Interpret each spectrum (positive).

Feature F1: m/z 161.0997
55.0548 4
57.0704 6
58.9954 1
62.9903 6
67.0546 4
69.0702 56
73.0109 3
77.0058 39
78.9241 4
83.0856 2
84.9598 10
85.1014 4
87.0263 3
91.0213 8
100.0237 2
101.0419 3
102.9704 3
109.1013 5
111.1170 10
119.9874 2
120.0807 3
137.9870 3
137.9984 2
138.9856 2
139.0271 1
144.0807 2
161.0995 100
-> C8H17OS+; most likely C8H16OS as [M+H]+. No structure assigned. Estimated probability 0.84. tR 155 s.
Ranked candidates for C8H16OS [M+H]+: 22% 1-sulfinyloctane, CCCCCCCC=S=O; 4% 3-butyl-1-oxido-2,3,4,5-tetrahydrothiophen-1-ium, CCCCC1CC[S+]([O-])C1; 4% 2,4,6-trimethylthiane 1-oxide, CC1CC(C)S(=O)C(C)C1; 70% something else
Annotated peaks: 55.0548 C4H7+ (C4H10OS lost); 57.0704 C4H9+ (C4H8OS lost); 62.9903 CH3OS+ (C7H14 lost); 67.0546 C5H7+ (C3H10OS lost); 69.0702 C5H9+ (C3H8OS lost); 73.0109 C3H5S+ (C5H12O lost); 77.0058 C2H5OS+ (C6H12 lost); 85.1014 C6H13+ (C2H4OS lost); 87.0263 C4H7S+ (C4H10O lost); 91.0213 C3H7OS+ (C5H10 lost); 101.0419 C5H9S+ (C3H8O lost); 109.1013 C8H13+ (H4OS lost); 111.1170 C8H15+ (H2OS lost); 161.0995 C8H17OS+ precursor

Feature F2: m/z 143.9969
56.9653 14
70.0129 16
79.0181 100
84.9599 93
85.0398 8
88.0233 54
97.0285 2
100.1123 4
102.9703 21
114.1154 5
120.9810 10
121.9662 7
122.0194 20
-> Fragments with one fitting formula: 79.0181 C5H3O+. No formula scored well. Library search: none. tR 159 s.

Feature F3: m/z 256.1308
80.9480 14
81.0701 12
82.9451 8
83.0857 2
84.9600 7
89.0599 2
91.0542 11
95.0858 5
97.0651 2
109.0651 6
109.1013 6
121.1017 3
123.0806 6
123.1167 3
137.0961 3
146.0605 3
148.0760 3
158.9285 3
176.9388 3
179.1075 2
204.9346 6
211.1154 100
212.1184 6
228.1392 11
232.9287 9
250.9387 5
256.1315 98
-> Best ion formula, uncertain: C14H19NNaO2+. Another ion of the same compound would help confirm this. tR 165 s.

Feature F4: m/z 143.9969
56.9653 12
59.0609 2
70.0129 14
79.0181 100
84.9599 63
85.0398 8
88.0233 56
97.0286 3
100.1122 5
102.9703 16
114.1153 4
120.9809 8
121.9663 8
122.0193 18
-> Fragments with one fitting formula: 79.0181 C5H3O+. No formula scored well. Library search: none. tR 170 s.

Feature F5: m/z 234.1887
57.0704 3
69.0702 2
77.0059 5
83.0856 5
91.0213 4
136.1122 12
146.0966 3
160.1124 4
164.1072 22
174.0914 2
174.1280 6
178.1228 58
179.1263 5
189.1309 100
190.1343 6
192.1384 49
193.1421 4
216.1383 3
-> Losses from the precursor: C2H7N to 189.1309. No formula scored well. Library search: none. tR 173 s.

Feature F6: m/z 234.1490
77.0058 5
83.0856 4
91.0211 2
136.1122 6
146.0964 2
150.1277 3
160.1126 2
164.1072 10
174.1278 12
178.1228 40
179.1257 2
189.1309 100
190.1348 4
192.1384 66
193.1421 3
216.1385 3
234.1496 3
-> Composition C14H20NO2+; not identified further. Estimated probability 1.00. tR 174 s.
Annotated peaks: 136.1122 C9H14N+ (C5H6O2 lost); 164.1072 C10H14NO+ (C4H6O lost); 174.1278 C12H16N+ (C2H4O2 lost); 178.1228 C11H16NO+ (C3H4O lost); 192.1384 C12H18NO+ (C2H2O lost); 234.1496 C14H20NO2+ precursor

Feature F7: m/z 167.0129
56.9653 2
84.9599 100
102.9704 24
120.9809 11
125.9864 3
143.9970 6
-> Likely calcium adduct ion: CaC5H7N2O2+. Estimated probability 0.89. tR 176 s.

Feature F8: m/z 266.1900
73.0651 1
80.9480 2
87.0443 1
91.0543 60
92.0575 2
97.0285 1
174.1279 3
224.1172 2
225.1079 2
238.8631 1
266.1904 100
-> Best ion formula, uncertain: C19H24N+. Estimated probability 0.65. tR 176 s.
Annotated peaks: 91.0543 C7H7+ (C12H17N lost); 174.1279 C12H16N+ (C7H8 lost); 266.1904 C19H24N+ precursor

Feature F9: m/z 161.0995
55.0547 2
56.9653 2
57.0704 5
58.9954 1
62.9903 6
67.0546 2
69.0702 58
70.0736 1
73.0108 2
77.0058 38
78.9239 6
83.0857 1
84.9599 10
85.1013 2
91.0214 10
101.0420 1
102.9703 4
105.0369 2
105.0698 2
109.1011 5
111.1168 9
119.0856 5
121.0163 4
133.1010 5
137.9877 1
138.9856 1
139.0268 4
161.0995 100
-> C8H17OS+; most likely C8H16OS as [M+H]+. No structure assigned. Estimated probability 0.83. tR 179 s.
Ranked candidates for C8H16OS [M+H]+: 22% 1-sulfinyloctane, CCCCCCCC=S=O; 4% 3-butyl-1-oxido-2,3,4,5-tetrahydrothiophen-1-ium, CCCCC1CC[S+]([O-])C1; 4% 2,4,6-trimethylthiane 1-oxide, CC1CC(C)S(=O)C(C)C1; 70% something else
Annotated peaks: 55.0547 C4H7+ (C4H10OS lost); 57.0704 C4H9+ (C4H8OS lost); 62.9903 CH3OS+ (C7H14 lost); 69.0702 C5H9+ (C3H8OS lost); 73.0108 C3H5S+ (C5H12O lost); 77.0058 C2H5OS+ (C6H12 lost); 91.0214 C3H7OS+ (C5H10 lost); 109.1011 C8H13+ (H4OS lost); 111.1168 C8H15+ (H2OS lost); 161.0995 C8H17OS+ precursor

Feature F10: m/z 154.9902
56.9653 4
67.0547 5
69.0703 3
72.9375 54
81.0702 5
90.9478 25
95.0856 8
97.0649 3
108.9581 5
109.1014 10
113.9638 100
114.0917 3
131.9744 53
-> Likely inorganic or metal-containing ion. Estimated probability 0.80. tR 180 s.

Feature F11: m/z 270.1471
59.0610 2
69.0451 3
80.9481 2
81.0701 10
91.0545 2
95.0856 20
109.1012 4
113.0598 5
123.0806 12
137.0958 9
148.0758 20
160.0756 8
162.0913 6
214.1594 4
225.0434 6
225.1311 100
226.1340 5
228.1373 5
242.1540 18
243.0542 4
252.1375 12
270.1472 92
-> Losses from the precursor: H2O to 252.1375. Fragments with one fitting formula: 123.0806 C8H11O+, 95.0856 C7H11+, 81.0701 C6H9+. No formula scored well. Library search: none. tR 181 s.

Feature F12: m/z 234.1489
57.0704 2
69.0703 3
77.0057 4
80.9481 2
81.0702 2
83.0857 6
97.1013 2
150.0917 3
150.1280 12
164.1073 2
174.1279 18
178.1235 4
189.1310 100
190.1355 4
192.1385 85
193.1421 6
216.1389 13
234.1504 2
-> Composition C14H20NO2+; not identified further. Estimated probability 1.00. tR 185 s.
Annotated peaks: 83.0857 C6H11+ (C8H9NO2 lost); 150.1280 C10H16N+ (C4H4O2 lost); 174.1279 C12H16N+ (C2H4O2 lost); 192.1385 C12H18NO+ (C2H2O lost); 216.1389 C14H18NO+ (H2O lost); 234.1504 C14H20NO2+ precursor

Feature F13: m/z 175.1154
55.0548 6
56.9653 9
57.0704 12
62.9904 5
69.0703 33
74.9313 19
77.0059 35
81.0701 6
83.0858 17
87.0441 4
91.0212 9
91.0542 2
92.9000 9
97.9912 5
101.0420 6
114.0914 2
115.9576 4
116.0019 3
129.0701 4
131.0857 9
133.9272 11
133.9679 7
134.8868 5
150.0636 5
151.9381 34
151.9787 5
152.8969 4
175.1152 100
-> Best ion formula, uncertain: C9H19OS+. tR 186 s.

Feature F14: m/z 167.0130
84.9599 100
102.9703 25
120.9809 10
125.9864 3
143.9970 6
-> Likely inorganic or metal-containing ion. Estimated probability 0.80. tR 186 s.

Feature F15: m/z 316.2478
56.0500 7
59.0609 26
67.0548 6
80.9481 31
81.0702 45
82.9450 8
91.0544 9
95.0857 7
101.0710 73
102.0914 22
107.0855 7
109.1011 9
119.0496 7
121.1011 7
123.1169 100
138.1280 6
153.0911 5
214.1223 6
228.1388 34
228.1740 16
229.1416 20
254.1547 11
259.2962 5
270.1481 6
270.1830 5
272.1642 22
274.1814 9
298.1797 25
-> Composition C17H34NO4+; not identified further. tR 189 s.

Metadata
Source given for the study: environmental samples
MS platform: Q Exactive
Preparation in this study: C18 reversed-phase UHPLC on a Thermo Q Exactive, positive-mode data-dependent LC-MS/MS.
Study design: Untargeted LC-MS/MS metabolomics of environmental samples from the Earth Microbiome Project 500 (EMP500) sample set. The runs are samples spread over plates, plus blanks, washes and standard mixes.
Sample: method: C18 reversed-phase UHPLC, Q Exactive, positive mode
Study: EMP 500 Metabolomics
Accession: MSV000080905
